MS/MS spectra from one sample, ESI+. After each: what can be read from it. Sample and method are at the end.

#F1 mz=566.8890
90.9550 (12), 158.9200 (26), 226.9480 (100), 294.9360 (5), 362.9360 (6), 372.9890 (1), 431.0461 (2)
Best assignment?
Reads as inorganic or metal-containing ion. Estimated probability 0.65. tR 399 s.

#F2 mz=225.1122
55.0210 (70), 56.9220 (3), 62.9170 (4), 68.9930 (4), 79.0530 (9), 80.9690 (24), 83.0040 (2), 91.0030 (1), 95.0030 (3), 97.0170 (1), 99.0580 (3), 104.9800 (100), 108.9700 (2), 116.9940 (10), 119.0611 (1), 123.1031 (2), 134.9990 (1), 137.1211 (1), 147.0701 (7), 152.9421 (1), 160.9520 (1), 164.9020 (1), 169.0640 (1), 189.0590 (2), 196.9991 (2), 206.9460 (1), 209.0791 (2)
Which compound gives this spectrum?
Composition C12H17O4+; not identified further. This scan alone may not settle the call. Some main peaks are unassigned, so the spectrum may be mixed. tR 399 s.

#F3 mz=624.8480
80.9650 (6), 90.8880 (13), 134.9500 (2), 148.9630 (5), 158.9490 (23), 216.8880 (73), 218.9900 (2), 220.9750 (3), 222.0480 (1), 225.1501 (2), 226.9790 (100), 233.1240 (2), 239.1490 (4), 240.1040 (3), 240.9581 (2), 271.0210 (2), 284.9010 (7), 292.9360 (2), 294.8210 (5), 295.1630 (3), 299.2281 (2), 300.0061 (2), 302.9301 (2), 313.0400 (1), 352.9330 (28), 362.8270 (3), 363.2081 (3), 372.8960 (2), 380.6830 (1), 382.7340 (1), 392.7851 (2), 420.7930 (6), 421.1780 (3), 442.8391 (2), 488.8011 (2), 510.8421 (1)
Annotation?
Reads as inorganic or metal-containing ion. Estimated probability 0.65. tR 399 s.

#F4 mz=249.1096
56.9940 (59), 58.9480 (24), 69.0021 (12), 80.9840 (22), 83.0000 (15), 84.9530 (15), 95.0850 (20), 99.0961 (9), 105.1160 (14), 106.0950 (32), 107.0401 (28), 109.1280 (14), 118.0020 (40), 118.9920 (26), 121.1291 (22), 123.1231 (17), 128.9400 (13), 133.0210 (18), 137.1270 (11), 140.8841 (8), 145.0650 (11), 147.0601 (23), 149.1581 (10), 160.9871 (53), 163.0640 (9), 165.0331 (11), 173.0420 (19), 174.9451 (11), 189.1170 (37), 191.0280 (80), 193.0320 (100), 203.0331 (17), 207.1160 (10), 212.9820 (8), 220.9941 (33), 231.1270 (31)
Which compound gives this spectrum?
Tentative composition C12H18NaO4+. tR 399 s.

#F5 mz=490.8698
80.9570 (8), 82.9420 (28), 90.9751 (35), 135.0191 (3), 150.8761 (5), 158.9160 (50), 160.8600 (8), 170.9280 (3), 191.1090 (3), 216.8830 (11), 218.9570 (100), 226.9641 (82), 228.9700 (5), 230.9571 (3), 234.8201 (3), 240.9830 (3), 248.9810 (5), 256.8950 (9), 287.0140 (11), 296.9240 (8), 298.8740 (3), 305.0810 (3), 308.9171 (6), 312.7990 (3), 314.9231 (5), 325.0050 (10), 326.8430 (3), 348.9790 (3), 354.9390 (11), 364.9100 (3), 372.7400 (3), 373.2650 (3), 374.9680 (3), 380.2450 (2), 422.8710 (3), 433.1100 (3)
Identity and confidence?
Reads as inorganic or metal-containing ion. Estimated probability 0.65. tR 399 s.

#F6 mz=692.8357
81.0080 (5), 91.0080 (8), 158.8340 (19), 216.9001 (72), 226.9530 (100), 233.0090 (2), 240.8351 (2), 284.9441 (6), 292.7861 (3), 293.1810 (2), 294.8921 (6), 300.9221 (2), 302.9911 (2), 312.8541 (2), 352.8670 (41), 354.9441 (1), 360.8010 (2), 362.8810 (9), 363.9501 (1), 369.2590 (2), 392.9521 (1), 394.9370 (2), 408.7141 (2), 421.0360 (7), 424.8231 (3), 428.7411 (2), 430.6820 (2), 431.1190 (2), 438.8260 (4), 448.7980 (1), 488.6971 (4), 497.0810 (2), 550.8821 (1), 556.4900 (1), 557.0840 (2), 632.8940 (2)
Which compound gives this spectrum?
Reads as inorganic or metal-containing ion. Estimated probability 0.65. tR 399 s.

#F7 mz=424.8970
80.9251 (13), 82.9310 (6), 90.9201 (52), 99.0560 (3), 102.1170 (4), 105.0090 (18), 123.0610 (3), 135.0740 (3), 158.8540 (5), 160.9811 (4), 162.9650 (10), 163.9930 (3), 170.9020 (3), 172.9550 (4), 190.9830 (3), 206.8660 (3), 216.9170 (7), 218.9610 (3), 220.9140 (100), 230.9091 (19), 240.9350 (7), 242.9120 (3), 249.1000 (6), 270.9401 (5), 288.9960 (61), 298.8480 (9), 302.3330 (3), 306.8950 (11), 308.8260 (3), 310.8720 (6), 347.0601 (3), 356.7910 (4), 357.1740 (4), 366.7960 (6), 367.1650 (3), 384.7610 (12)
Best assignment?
Reads as inorganic or metal-containing ion. Estimated probability 0.65. tR 399 s.

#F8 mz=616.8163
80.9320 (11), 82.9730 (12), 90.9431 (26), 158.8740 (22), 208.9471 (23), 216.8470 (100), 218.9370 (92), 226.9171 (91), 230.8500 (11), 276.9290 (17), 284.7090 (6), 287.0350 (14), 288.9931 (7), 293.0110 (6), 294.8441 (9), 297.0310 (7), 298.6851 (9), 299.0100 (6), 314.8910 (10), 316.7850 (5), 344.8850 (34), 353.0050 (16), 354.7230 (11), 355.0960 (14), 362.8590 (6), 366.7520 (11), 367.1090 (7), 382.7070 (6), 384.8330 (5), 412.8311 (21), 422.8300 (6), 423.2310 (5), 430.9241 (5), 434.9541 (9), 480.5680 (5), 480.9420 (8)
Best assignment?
Reads as inorganic or metal-containing ion. Estimated probability 0.65. tR 399 s.

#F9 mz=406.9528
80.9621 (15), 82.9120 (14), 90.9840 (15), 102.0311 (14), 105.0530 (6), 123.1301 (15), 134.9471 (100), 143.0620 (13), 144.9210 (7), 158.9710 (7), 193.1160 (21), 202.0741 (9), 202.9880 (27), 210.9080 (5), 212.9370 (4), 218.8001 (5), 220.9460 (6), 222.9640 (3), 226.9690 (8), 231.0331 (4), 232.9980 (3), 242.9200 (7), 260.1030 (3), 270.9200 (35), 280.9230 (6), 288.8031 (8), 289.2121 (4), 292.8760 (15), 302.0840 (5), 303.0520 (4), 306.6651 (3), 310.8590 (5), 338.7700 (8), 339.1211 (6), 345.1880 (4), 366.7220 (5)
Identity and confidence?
Reads as inorganic or metal-containing ion. Estimated probability 0.65. tR 399 s.

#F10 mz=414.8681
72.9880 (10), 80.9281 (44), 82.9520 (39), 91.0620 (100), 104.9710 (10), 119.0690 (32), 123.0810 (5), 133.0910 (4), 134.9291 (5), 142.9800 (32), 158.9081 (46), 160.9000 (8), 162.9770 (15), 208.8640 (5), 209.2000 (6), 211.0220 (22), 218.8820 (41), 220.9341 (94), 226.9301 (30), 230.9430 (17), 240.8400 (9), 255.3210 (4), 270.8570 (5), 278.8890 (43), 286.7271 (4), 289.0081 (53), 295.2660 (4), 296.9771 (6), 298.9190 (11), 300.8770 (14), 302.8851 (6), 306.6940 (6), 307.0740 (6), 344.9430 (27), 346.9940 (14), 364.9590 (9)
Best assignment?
Reads as inorganic or metal-containing ion. Estimated probability 0.65. tR 400 s.

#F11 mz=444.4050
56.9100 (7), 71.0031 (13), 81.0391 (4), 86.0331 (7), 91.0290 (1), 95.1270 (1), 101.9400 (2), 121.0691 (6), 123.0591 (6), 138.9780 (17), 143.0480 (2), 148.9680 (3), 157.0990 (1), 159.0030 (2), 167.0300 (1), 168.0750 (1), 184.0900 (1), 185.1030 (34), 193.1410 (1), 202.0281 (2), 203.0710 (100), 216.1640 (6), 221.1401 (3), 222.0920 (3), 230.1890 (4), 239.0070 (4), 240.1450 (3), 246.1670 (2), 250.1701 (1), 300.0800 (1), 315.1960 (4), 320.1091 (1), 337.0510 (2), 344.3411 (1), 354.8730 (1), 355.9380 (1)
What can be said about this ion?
Tentative composition C26H54NO4+. tR 400 s.

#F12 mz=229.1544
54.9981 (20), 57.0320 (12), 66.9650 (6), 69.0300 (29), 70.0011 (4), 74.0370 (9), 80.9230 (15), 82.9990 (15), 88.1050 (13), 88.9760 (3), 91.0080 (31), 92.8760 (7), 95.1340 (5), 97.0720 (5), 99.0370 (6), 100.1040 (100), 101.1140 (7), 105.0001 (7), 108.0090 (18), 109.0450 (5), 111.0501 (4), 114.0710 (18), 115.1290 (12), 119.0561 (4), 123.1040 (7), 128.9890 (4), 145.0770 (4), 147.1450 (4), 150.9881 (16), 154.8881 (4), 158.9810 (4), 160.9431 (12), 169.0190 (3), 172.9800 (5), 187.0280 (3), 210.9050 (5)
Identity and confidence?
Tentative composition C11H21N2O3+. This scan alone may not settle the call. Some main peaks are unassigned, so the spectrum may be mixed. tR 400 s.

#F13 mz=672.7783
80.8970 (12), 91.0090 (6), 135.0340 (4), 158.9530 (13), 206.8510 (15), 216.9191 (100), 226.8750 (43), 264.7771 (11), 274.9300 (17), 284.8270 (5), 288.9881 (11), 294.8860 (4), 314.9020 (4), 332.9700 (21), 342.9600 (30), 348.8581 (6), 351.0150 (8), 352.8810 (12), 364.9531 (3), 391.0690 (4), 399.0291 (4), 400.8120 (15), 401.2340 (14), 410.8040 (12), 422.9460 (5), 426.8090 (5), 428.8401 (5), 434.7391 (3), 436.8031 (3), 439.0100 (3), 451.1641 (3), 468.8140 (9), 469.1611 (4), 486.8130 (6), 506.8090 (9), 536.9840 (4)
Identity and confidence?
Reads as inorganic or metal-containing ion. Estimated probability 0.65. tR 400 s.

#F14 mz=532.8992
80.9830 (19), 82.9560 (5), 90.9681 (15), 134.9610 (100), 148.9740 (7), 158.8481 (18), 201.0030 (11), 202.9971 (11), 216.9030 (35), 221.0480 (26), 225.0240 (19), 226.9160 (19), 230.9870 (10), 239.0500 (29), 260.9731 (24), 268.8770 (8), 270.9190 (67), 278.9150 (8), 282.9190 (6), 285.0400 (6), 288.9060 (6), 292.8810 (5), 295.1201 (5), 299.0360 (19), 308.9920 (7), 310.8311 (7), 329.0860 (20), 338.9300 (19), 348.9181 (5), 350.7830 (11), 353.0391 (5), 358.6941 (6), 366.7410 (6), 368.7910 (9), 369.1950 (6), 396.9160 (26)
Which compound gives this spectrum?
Reads as inorganic or metal-containing ion. Estimated probability 0.65. tR 400 s.

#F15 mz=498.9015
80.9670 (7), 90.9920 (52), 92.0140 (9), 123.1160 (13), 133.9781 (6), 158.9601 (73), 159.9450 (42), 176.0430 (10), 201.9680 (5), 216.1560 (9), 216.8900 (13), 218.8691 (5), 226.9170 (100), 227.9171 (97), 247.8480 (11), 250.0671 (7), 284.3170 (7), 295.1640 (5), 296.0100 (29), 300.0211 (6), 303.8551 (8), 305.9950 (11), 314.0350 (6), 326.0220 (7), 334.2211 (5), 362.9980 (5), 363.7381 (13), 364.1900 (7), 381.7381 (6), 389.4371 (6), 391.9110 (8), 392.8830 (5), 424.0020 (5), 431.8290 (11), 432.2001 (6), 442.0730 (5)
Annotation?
Reads as salt cluster ion (C7H3O10F6Na6+). This scan alone may not settle the call. Estimated probability 0.94. tR 400 s.

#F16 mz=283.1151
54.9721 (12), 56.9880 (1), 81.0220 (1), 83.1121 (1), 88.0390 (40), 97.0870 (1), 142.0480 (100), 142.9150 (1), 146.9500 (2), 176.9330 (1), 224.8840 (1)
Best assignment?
No formula scored well. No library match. tR 400 s.

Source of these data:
Organism: Homo sapiens
Mass spectrometer: Orbitrap Eclipse
Material: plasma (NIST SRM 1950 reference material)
Method: MS/MS in quadrupole linear ion trap
Project: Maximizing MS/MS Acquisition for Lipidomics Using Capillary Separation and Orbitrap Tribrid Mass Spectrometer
